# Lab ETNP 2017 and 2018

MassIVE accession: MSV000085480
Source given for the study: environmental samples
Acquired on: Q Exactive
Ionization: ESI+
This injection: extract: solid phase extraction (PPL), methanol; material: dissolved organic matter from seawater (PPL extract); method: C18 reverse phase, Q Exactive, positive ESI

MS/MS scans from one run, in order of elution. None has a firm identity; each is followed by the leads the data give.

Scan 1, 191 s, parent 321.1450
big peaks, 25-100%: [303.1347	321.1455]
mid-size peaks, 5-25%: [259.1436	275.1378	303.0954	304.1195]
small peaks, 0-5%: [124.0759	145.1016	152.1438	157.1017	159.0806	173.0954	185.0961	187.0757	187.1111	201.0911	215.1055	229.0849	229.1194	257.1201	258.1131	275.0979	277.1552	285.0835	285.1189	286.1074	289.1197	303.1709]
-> C16H21N2O5+; most likely C16H20N2O5 as [M+H]+. No structure assigned. A better scan would help confirm this. Confidence 0.71.
Assigned peaks: 124.0759: C7H10NO+ (C9H11NO4 lost); 145.1016: C11H13+ (C5H8N2O5 lost); 152.1438: C10H18N+ (C6H3NO5 lost); 157.1017: C12H13+ (C4H8N2O5 lost); 159.0806: C11H11O+ (C5H10N2O4 lost); 173.0954: C12H13O+ (C4H8N2O4 lost); 185.0961: C13H13O+ (C3H8N2O4 lost); 187.0757: C12H11O2+ (C4H10N2O3 lost); 187.1111: C13H15O+ (C3H6N2O4 lost); 201.0911: C13H13O2+ (C3H8N2O3 lost); 229.1194: C10H17N2O4+ (C6H4O lost); 258.1131: C15H16NO3+ (CH5NO2 lost); 259.1436: C15H19N2O2+ (CH2O3 lost); 277.1552: C15H21N2O3+ (CO2 lost); 286.1074: C16H16NO4+ (H2O + NH3 lost); 303.1347: C16H19N2O4+ (H2O lost); 321.1455: C16H21N2O5+ (precursor)
Candidates for C16H20N2O5 [M+H]+, with the chance of each: CC1CCC2C(OC(=O)C23CCN=N3)C(C)(O)C12C=CC(=O)O2 (0.12); CC1CCC2C(OC(=O)C23CCN=N3)C2(C)OC(=O)C=CC12O (0.05); other (0.83)

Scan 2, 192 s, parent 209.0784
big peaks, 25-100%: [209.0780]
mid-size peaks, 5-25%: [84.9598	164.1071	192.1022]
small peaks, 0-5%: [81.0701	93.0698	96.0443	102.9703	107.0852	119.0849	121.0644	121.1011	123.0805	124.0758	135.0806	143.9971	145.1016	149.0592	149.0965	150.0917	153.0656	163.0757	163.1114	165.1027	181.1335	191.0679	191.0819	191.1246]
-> Composition C9H14NaO4+; not identified further. Another ion of the same compound would help confirm this.

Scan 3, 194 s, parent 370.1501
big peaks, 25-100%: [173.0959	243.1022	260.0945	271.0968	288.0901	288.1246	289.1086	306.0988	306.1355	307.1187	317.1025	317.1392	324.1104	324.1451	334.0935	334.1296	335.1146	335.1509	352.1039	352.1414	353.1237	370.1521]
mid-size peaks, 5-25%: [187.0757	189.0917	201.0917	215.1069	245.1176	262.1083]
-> Composition C17H24NO8+; not identified further.

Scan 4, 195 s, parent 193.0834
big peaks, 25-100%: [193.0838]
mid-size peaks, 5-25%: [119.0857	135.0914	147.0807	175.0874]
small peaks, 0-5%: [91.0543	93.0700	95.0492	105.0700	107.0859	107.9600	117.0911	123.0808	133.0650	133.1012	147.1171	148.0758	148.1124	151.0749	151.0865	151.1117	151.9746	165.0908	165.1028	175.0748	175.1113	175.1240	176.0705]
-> Ion formula probably C9H14NaO3+.

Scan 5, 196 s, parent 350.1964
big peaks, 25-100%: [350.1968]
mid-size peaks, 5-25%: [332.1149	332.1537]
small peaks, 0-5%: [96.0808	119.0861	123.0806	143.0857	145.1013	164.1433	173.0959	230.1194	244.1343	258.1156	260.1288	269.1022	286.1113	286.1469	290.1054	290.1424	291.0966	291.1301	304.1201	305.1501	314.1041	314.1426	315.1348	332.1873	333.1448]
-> Ion formula probably C19H28NO5+. A better scan would help confirm this.

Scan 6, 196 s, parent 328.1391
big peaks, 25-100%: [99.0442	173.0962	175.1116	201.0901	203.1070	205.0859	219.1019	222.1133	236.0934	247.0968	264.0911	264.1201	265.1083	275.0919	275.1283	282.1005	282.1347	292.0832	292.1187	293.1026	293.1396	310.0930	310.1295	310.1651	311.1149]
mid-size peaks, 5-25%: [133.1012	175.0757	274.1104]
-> Neutral losses: H2O to 310.1295, H2O + NH3 to 293.1026, 2 H2O to 292.1187, CH2O2 to 282.1347. Low-mass fragments fit 133.1012 C10H13+, 99.0442 C5H7O2+.

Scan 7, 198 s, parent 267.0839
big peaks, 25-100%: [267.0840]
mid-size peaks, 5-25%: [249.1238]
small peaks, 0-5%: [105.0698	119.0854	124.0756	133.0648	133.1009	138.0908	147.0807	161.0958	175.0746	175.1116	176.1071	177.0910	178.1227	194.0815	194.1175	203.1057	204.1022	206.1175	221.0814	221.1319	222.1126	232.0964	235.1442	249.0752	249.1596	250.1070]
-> Ion formula probably C11H16NaO6+. Another ion of the same compound would help confirm this.

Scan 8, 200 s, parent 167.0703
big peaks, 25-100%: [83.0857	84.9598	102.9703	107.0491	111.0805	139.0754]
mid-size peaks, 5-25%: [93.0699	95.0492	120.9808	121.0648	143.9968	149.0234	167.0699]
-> Composition C9H11O3+; not identified further. Confidence 1.00.
Assigned peaks: 83.0857: C6H11+ (C3O3 lost); 93.0699: C7H9+ (C2H2O3 lost); 95.0492: C6H7O+ (C3H4O2 lost); 107.0491: C7H7O+ (C2H4O2 lost); 111.0805: C7H11O+ (C2O2 lost); 121.0648: C8H9O+ (CH2O2 lost); 139.0754: C8H11O2+ (CO lost); 167.0699: C9H11O3+ (precursor)

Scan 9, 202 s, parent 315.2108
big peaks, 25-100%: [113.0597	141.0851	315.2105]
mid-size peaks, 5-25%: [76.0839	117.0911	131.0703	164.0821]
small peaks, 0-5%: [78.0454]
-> Low-mass fragments fit 117.0911 C6H13O2+, 113.0597 C6H9O2+.

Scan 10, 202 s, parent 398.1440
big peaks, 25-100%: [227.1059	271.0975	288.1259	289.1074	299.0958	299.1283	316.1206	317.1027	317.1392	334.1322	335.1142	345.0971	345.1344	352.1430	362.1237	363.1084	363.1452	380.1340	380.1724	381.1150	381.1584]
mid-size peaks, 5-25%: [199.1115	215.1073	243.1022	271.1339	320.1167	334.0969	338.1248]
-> Composition C18H24NO9+; not identified further.

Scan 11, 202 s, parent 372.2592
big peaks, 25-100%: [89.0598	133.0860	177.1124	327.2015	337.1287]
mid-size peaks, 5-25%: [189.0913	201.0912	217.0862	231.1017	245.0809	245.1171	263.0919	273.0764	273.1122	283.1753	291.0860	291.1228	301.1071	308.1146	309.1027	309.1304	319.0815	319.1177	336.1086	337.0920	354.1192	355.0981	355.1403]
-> C16H38NO8+; most likely C16H34O8 as [M+NH4]+. No structure assigned. A better scan would help confirm this. Confidence 0.84.
Assigned peaks: 89.0598: C4H9O2+; 133.0860: C6H13O3+; 177.1124: C8H17O4+ (C8H21NO4 lost); 189.0913: C12H13O2+ (C4H25NO6 lost); 283.1753: C12H27O7+ (C4H11NO lost); 327.2015: C14H31O8+ (C2H7N lost)

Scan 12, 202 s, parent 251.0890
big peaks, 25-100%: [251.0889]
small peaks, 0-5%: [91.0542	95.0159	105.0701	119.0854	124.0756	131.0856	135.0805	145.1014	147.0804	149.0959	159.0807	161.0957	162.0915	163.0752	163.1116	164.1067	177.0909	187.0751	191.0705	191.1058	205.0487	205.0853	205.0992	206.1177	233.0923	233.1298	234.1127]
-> Ion formula probably C11H16NaO5+. Another ion of the same compound would help confirm this.

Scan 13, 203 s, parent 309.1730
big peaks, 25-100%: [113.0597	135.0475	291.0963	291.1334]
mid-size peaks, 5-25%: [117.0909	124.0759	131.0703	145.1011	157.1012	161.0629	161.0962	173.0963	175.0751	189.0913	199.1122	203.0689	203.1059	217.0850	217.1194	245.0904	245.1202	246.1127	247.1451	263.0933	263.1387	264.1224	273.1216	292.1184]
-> Low-mass fragments fit 157.1012 C12H13+, 145.1011 C11H13+, 131.0703 C6H11O3+, 124.0759 C7H10NO+, 117.0909 C6H13O2+.

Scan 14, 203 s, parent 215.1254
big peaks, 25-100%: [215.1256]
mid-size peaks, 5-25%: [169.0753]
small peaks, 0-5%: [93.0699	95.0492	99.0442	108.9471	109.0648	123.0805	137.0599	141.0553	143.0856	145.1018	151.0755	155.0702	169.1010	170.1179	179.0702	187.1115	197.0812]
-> Ion formula probably C9H20NaO4+. Another ion of the same compound would help confirm this.

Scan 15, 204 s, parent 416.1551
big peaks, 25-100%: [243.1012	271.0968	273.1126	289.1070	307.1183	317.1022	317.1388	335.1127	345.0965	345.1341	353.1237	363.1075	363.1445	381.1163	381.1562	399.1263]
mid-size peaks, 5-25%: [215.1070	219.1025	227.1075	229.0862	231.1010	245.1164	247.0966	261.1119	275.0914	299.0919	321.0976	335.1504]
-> C18H26NO10+; most likely C18H22O10 as [M+NH4]+. No structure assigned. Confidence 0.98.
Assigned peaks: 215.1070: C14H15O2+; 219.1025: C13H15O3+ (C5H11NO7 lost); 227.1075: C15H15O2+ (C3H11NO8 lost); 231.1010: C14H15O3+ (C4H11NO7 lost); 243.1012: C15H15O3+ (C3H11NO7 lost); 247.0966: C14H15O4+ (C4H11NO6 lost); 261.1119: C15H17O4+ (C3H9NO6 lost); 271.0968: C16H15O4+ (C2H11NO6 lost); 273.1126: C16H17O4+ (C2H9NO6 lost); 275.0914: C15H15O5+ (C3H11NO5 lost); 289.1070: C16H17O5+ (C2H9NO5 lost); 299.0919: C17H15O5+ (CH11NO5 lost); 307.1183: C16H19O6+ (C2H7NO4 lost); 317.1022: C17H17O6+ (CH9NO4 lost); 321.0976: C16H17O7+ (C2H9NO3 lost); 335.1127: C17H19O7+ (CH7NO3 lost); 345.0965: C18H17O7+ (H9NO3 lost); 353.1237: C17H21O8+ (CH5NO2 lost); 363.1075: C18H19O8+ (2 H2O + NH3 lost)

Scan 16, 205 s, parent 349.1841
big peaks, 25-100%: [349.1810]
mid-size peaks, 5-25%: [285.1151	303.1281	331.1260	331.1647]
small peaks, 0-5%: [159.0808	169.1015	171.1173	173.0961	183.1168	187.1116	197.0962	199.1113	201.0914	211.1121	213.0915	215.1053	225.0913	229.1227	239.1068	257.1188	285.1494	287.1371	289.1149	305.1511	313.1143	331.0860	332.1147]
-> Low-mass fragments fit 171.1173 C13H15+, 169.1015 C13H13+.

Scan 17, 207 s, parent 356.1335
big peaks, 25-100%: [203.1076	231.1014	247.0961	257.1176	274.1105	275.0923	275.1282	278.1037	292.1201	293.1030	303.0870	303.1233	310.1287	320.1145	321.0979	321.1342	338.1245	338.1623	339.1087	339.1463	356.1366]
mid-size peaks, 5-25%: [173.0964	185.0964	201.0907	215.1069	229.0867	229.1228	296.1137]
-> Neutral losses: CH2O2 to 310.1287.

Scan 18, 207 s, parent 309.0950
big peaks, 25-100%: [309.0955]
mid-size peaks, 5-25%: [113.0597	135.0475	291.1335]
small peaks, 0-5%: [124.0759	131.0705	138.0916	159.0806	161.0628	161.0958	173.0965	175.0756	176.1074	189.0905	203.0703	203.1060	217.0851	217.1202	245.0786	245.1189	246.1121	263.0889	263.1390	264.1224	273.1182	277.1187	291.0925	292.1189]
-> Ion formula probably C13H18NaO7+. Another ion of the same compound would help confirm this.

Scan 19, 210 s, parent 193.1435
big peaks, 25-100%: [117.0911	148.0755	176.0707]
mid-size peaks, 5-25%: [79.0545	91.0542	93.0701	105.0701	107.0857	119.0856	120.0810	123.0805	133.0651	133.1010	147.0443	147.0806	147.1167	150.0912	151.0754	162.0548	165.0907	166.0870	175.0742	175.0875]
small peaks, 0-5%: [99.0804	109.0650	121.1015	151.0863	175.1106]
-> C9H21O4+; most likely C9H20O4 as [M+H]+. No structure assigned. Much of the strong signal is not assigned to this ion.
